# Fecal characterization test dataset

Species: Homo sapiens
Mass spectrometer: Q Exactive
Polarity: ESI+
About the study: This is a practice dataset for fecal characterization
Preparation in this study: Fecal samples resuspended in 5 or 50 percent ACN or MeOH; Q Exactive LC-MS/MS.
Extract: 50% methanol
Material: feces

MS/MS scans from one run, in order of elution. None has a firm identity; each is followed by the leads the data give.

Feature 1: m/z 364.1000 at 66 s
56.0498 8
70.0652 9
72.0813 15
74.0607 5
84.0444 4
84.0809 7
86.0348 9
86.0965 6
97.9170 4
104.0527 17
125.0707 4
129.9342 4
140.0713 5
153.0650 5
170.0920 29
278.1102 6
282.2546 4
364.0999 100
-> Small ions: 170.0920 C7H12N3O2+, 125.0707 C6H9N2O+, 86.0965 C5H12N+, 84.0809 C5H10N+, 84.0444 C4H6NO+, 74.0607 C3H8NO+, 72.0813 C4H10N+, 70.0652 C4H8N+, 56.0498 C3H6N+.

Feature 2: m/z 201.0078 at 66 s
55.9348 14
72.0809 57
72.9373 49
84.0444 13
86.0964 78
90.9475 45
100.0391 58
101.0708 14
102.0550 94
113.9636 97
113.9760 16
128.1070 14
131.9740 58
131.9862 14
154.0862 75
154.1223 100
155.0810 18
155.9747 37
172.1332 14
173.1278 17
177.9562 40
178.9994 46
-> Likely iron adduct ion: FeC6H11NO3+.

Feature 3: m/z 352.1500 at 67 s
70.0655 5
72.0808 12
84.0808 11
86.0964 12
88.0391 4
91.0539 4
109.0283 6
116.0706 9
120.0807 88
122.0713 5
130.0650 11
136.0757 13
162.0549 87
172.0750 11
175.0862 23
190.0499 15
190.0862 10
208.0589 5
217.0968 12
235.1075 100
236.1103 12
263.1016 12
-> Ion formula probably C16H22N3O6+. The call may need more than this one scan.
Peak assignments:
70.0655 C4H8N+
72.0808 C4H10N+
84.0808 C5H10N+
86.0964 C5H12N+
88.0391 C3H6NO2+
91.0539 C7H7+
109.0283 C6H5O2+
116.0706 C5H10NO2+
120.0807 C8H10N+
122.0713 C6H8N3+
130.0650 C9H8N+
136.0757 C8H10NO+
162.0549 C9H8NO2+
172.0750 C11H10NO+
175.0862 C10H11N2O+
190.0499 C10H8NO3+
190.0862 C11H12NO2+
217.0968 C12H13N2O2+
235.1075 C12H15N2O3+
263.1016 C13H15N2O4+ loss of C3H7NO2
Structure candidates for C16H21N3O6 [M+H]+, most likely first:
Phe-Glu-Gly, NC(Cc1ccccc1)C(=O)NC(CCC(=O)O)C(=O)NCC(=O)O: 0.40
other: 0.60

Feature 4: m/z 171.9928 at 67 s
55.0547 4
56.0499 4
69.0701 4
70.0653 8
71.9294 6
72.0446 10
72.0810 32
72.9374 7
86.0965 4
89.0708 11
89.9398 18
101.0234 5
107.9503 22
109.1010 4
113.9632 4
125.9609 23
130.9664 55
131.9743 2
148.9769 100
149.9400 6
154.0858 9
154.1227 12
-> Likely inorganic or metal-containing ion.

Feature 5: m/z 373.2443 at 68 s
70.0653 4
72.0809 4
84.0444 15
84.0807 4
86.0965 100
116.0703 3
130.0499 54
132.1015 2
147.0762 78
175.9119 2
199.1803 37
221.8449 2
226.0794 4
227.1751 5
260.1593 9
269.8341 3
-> [M+H]+ of C17H32N4O5; a weak lead is Ile-Ile-Gln, CCC(C)C(N)C(=O)NC(C(=O)NC(CCC(N)=O)C(=O)O)C(C)CC or something close to it.
Peak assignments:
70.0653 C4H8N+
84.0444 C4H6NO+
86.0965 C5H12N+
130.0499 C5H8NO3+
147.0762 C5H11N2O3+
199.1803 C11H23N2O+
227.1751 C12H23N2O2+
Structure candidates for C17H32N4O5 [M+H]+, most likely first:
Ile-Ile-Gln, CCC(C)C(N)C(=O)NC(C(=O)NC(CCC(N)=O)C(=O)O)C(C)CC: 0.12
Ile-Leu-Gln, CCC(C)C(N)C(=O)NC(CC(C)C)C(=O)NC(CCC(N)=O)C(=O)O: 0.04
Leu-Leu-Gln, CC(C)CC(N)C(=O)NC(CC(C)C)C(=O)NC(CCC(N)=O)C(=O)O: 0.03
other: 0.81

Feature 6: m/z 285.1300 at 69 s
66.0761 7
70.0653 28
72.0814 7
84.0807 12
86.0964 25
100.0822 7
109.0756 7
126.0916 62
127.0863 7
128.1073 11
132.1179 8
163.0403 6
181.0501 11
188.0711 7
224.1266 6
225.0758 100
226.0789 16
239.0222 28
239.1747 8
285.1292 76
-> Small ions: 127.0863 C6H11N2O+, 109.0756 C6H9N2+, 84.0807 C5H10N+, 72.0814 C4H10N+, 70.0653 C4H8N+.

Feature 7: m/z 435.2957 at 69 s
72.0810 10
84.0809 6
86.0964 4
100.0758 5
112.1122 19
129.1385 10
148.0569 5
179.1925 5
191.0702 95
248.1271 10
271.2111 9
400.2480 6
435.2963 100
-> Small ions: 129.1385 C7H17N2+, 112.1122 C7H14N+, 100.0758 C5H10NO+, 84.0809 C5H10N+, 72.0810 C4H10N+. Formula candidates: C23H39N4O4+ (81% of fragment height).

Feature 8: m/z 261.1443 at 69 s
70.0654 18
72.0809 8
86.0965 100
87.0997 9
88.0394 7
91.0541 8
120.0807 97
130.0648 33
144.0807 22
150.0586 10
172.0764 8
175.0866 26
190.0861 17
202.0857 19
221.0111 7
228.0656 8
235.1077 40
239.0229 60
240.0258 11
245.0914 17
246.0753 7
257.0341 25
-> Ion formula probably C11H21N2O5+.
Peak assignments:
70.0654 C4H8N+
72.0809 C4H10N+
86.0965 C5H12N+
88.0394 C3H6NO2+
91.0541 C7H7+
120.0807 C8H10N+
130.0648 C9H8N+
144.0807 C10H10N+
172.0764 C11H10NO+ loss of H11NO4
175.0866 C10H11N2O+ loss of CH10O4
190.0861 C11H12NO2+ loss of H9NO3

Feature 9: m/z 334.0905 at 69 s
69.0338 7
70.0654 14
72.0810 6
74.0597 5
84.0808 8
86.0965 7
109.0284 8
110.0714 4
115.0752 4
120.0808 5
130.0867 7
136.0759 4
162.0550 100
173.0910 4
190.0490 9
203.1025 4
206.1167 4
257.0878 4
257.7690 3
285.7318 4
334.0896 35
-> Small ions: 130.0867 C6H12NO2+, 120.0808 C8H10N+, 109.0284 C6H5O2+, 86.0965 C5H12N+, 84.0808 C5H10N+, 72.0810 C4H10N+, 70.0654 C4H8N+, 69.0338 C4H5O+. Formula candidates: C16H16NO7+ (78% of fragment height).

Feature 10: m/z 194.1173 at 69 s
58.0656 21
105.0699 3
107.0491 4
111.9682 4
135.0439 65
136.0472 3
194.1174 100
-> [M]+ of C11H16NO2; a weak lead is (4-carboxyphenyl)methyl-trimethylazanium, C[N+](C)(C)Cc1ccc(C(=O)O)cc1 or something close to it.
Peak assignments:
58.0656 C3H8N+
105.0699 C8H9+ loss of C3H7NO2
107.0491 C7H7O+ loss of C4H9NO
135.0439 C8H7O2+ loss of C3H9N
194.1174 precursor
Structure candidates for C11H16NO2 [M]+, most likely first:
(4-carboxyphenyl)methyl-trimethylazanium, C[N+](C)(C)Cc1ccc(C(=O)O)cc1: 0.35
(3-carboxyphenyl)methyl-trimethylazanium, C[N+](C)(C)Cc1cccc(C(=O)O)c1: 0.06
other: 0.59

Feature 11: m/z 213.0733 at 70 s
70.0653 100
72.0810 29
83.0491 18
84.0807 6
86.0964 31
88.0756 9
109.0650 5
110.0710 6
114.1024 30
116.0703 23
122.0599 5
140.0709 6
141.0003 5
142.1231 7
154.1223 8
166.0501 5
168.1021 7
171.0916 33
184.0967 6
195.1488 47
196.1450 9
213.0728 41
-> Small ions: 140.0709 C7H10NO2+, 110.0710 C5H8N3+, 83.0491 C5H7O+, 70.0653 C4H8N+.

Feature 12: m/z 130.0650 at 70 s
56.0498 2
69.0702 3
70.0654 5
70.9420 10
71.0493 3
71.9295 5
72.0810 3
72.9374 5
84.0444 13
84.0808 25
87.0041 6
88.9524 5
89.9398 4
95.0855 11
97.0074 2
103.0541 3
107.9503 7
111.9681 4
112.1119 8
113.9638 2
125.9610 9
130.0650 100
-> Ion formula probably C9H8N+. A better scan would help confirm this.

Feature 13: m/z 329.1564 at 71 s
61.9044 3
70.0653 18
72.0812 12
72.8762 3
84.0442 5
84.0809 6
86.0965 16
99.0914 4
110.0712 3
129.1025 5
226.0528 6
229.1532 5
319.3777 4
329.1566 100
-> Ion formula probably C12H21N6O5+. The call may need more than this one scan.
Peak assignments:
70.0653 C4H8N+
72.0812 C4H10N+
84.0442 C4H6NO+
84.0809 C5H10N+
86.0965 C5H12N+
99.0914 C5H11N2+
110.0712 C5H8N3+
129.1025 C6H13N2O+
329.1566 precursor

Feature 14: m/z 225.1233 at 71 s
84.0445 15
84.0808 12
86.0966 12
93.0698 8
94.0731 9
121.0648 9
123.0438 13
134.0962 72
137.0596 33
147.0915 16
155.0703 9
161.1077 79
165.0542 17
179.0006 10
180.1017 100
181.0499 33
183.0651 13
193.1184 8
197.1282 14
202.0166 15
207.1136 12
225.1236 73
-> Likely formula C11H16N2O3 ([M+H]+, ion C11H17N2O3+).
Peak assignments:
84.0445 C4H6NO+
84.0808 C5H10N+
86.0966 C5H12N+
93.0698 C7H9+
121.0648 C8H9O+
123.0438 C7H7O2+
134.0962 C9H12N+ loss of C2H5NO3
137.0596 C8H9O2+ loss of C3H8N2O
147.0915 C9H11N2+ loss of C2H6O3
155.0703 C8H11O3+ loss of C3H6N2
161.1077 C10H13N2+ loss of CH2O2 + H2O
165.0542 C9H9O3+ loss of C2H8N2
180.1017 C10H14NO2+ loss of CH3NO
197.1282 C10H17N2O2+ loss of CO
207.1136 C11H15N2O2+ loss of H2O
225.1236 precursor

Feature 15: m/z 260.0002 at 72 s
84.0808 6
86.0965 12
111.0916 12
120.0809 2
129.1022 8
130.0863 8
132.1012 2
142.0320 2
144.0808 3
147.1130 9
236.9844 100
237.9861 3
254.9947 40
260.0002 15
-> Not annotated.
